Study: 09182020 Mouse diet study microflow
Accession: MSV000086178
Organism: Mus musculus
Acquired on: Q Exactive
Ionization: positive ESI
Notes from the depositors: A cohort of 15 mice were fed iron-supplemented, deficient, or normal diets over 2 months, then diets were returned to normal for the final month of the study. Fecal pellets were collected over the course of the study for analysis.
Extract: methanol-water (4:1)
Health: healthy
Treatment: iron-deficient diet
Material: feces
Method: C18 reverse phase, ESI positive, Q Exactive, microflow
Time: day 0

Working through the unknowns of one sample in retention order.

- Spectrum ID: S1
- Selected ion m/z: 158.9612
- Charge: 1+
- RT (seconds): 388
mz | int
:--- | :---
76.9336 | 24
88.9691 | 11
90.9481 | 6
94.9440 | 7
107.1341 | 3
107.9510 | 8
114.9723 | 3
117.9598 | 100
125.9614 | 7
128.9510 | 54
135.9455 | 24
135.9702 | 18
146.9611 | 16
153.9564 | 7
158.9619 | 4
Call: Reads as inorganic or metal-containing ion.

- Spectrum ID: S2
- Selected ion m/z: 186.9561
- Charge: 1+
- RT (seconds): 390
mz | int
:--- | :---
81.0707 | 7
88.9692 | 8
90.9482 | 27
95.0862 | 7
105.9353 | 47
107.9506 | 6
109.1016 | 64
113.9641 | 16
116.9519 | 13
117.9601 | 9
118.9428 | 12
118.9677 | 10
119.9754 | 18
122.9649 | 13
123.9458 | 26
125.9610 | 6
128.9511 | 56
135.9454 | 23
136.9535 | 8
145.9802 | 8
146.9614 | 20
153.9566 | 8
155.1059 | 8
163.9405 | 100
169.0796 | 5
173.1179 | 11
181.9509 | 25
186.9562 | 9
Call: Reads as inorganic or metal-containing ion.

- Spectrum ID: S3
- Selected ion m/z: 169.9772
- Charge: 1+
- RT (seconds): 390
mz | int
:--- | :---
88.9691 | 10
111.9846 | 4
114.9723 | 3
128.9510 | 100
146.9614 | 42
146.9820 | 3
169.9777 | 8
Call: Reads as inorganic or metal-containing ion.

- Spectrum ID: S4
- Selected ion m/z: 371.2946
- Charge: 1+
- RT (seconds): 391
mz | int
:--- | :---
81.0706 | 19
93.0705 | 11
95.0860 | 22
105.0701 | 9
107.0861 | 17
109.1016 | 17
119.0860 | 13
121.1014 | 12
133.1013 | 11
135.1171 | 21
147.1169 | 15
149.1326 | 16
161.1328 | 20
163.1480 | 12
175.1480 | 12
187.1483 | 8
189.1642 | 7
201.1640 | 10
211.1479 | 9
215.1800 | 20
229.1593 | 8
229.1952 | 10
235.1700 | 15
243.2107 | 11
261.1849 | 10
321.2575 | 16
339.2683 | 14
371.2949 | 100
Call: [M+H-2H2O]+ of C25H42O4; probably Methyl Deoxycholate, COC(=O)CCC(C)C1CCC2C3CCC4CC(O)CCC4(C)C3CC(O)C12C or a near isomer. Class: Steroids and steroid derivatives.
Possible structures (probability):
- Methyl Deoxycholate, COC(=O)CCC(C)C1CCC2C3CCC4CC(O)CCC4(C)C3CC(O)C12C as [M+H-2H2O]+, p=0.48
- COC(=O)CCC(C)C1CCC2C3C(O)CC4CC(O)CCC4(C)C3CCC12C as [M+H-2H2O]+, p=0.06
- COC(=O)CCC(C)C1CCC2C3CCC4C=CCCC4(C)C3CC(O)C12C as [M+H-H2O]+, p=0.05
- COC(=O)CCC(C)C1CCC2C3CCC4CC(O)CCC4(C)C3C(O)CC12C as [M+H-2H2O]+, p=0.05
- CC(CCC(=O)O)C1(C)CCC2C3C(O)CC4CC(O)CCC4(C)C3CCC21C as [M+H-2H2O]+, p=0.03
- not listed, p=0.33

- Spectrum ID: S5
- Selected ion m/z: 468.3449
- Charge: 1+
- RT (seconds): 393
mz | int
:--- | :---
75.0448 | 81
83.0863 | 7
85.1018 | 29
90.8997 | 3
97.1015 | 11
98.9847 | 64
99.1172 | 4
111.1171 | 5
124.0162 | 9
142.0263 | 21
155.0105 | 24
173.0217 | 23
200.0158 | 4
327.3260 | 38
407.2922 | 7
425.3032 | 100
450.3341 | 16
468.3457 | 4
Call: A weak lead: LPE O-18:0, C23H50NO6P, [M+H]+.

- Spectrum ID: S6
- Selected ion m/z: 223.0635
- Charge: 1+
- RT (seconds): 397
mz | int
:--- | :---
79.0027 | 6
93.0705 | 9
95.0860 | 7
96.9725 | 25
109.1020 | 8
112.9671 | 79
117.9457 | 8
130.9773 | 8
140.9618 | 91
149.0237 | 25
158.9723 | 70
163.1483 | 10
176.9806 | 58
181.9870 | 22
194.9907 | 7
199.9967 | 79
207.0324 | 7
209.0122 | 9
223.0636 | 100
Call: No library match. No confident formula. By mass alone: 95.0860 C7H11+, 93.0705 C7H9+.

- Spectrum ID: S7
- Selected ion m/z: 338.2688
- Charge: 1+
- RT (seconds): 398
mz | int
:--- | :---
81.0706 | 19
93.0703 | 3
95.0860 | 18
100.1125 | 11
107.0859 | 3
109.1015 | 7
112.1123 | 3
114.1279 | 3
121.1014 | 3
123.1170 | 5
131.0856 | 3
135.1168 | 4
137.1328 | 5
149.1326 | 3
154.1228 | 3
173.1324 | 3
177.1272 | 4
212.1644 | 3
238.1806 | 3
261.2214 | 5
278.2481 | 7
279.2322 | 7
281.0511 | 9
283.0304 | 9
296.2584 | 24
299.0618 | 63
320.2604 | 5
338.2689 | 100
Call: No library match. No confident formula. Precursor loses C2H2O to 296.2584, C2H4O2 to 278.2481. By mass alone: 137.1328 C10H17+, 123.1170 C9H15+, 109.1015 C8H13+, 100.1125 C6H14N+, 95.0860 C7H11+.

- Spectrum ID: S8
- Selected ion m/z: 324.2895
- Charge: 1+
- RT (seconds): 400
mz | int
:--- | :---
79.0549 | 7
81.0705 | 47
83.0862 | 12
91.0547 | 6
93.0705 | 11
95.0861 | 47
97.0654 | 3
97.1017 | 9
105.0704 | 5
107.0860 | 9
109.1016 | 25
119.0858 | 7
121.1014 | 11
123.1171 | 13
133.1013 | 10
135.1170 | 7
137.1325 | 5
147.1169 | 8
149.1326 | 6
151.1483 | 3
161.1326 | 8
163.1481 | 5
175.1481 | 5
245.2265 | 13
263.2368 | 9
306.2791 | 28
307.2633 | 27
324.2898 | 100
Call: Likely formula C20H37NO2 ([M+H]+, ion C20H38NO2+).

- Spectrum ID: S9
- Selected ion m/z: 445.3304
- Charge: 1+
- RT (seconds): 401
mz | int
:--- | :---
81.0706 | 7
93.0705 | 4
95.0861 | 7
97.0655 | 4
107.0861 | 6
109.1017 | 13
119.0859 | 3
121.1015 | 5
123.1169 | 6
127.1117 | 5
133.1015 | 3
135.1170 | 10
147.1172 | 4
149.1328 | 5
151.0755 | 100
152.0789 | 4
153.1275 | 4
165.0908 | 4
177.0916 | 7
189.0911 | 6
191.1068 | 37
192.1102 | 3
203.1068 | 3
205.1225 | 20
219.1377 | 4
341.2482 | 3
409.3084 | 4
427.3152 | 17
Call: Likely formula C28H44O4 ([M+H]+, ion C28H45O4+). Class: Prenol lipids.

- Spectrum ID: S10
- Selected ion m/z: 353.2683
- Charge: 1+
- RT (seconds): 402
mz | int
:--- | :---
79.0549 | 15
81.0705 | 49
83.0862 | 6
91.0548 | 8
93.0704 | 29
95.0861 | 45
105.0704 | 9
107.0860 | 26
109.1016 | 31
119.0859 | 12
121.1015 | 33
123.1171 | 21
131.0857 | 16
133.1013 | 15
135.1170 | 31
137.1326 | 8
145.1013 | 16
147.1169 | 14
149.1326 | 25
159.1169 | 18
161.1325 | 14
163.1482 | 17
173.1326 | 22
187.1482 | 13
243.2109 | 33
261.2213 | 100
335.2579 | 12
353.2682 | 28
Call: A weak lead: MG 18:3, C21H36O4, [M+H]+.

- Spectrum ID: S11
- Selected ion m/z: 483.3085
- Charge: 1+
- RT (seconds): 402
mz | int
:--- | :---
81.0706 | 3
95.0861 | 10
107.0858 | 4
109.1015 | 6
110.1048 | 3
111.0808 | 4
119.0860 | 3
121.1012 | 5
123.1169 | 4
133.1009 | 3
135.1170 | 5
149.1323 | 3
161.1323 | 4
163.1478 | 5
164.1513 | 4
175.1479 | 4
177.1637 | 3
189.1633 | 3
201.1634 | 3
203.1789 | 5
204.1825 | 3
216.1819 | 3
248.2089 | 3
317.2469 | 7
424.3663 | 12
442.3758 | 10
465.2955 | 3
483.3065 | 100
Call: Tentative composition C28H44NaO5+. This ion alone may not settle the call.

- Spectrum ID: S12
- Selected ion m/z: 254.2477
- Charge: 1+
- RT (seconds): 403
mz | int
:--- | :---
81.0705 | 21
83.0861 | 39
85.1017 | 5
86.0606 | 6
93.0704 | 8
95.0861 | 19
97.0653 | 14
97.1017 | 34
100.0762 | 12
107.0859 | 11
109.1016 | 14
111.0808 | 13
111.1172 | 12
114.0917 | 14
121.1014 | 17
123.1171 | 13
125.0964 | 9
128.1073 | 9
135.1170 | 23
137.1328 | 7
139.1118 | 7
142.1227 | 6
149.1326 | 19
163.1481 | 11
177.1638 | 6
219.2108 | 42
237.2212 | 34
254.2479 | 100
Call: Fragments: 219.2108 C16H27+, 83.0861 C6H11+. Likely formula C16H31NO ([M+H]+, ion C16H32NO+). Class: Fatty Acyls.

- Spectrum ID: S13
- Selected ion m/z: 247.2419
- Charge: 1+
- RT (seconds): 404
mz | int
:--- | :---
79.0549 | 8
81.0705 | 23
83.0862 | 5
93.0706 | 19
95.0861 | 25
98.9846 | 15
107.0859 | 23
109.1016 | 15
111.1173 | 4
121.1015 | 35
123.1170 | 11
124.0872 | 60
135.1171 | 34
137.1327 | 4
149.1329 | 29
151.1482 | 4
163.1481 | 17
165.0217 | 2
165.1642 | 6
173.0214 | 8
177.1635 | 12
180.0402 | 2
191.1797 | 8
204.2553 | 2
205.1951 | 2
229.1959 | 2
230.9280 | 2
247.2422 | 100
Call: Assigned ions: 149.1329 C11H17+, 107.0859 C8H11+, 95.0861 C7H11+, 81.0705 C6H9+. Ion formula C18H31+; adduct and structure open.

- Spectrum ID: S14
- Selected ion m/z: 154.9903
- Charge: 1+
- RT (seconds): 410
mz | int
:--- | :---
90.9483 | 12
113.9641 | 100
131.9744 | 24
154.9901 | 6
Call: Reads as inorganic or metal-containing ion.

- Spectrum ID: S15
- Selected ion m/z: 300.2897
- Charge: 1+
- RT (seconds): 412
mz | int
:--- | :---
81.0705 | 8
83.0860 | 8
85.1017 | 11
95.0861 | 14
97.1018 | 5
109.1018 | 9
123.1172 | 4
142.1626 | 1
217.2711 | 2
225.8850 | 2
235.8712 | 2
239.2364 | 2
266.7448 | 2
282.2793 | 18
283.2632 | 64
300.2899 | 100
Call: [M+H]+ of C18H37NO2; probably Palmitoylethanolamide, CCCCCCCCCCCCCCCC(=O)NCCO or a near isomer. Class: Organonitrogen compounds.
Possible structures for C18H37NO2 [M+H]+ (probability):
- Palmitoylethanolamide, CCCCCCCCCCCCCCCC(=O)NCCO, p=0.76
- 2-aminoethyl hexadecanoate, CCCCCCCCCCCCCCCC(=O)OCCN, p=0.04
- not listed, p=0.20

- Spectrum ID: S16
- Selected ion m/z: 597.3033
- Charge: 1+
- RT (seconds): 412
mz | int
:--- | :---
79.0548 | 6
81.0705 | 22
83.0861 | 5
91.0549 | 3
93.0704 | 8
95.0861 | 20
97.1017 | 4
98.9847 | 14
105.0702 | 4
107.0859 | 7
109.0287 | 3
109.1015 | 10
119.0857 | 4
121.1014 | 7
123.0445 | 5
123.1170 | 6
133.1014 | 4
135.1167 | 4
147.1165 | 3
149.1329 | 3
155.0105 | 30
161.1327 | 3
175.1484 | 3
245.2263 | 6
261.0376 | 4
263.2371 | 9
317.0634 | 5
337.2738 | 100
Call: Peaks explained: 337.2738 C21H37O3+, 155.0105 C3H8O5P+. A weak lead: LPI 18:2, C27H49O12P, [M+H]+.

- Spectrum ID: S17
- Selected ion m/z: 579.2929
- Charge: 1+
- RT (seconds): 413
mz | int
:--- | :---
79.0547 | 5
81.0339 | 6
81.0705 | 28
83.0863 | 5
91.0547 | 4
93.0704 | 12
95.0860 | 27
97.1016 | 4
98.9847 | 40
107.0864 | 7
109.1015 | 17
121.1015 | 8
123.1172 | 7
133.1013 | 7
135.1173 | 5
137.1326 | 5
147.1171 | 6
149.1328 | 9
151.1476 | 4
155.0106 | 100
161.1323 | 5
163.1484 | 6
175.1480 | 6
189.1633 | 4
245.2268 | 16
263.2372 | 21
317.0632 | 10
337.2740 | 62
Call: Tentative composition C27H48O11P+. Class: Glycerophospholipids.

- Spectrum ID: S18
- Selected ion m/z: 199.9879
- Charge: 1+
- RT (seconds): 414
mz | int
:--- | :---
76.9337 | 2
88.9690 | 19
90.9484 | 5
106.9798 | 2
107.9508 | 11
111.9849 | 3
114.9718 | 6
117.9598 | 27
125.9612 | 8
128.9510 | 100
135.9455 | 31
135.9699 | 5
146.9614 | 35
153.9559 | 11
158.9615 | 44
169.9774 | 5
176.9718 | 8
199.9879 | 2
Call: Reads as inorganic or metal-containing ion.

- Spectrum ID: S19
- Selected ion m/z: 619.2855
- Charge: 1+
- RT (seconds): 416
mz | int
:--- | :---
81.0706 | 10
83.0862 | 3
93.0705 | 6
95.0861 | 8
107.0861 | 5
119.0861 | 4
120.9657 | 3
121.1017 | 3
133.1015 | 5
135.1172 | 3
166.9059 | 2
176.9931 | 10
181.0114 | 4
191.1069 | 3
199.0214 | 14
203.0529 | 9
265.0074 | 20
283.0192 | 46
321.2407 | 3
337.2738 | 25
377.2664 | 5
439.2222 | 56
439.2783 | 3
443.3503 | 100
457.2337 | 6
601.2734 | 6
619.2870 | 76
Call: Ion formula C27H49NaO12P+; adduct and structure open. Class: Glycerophospholipids.
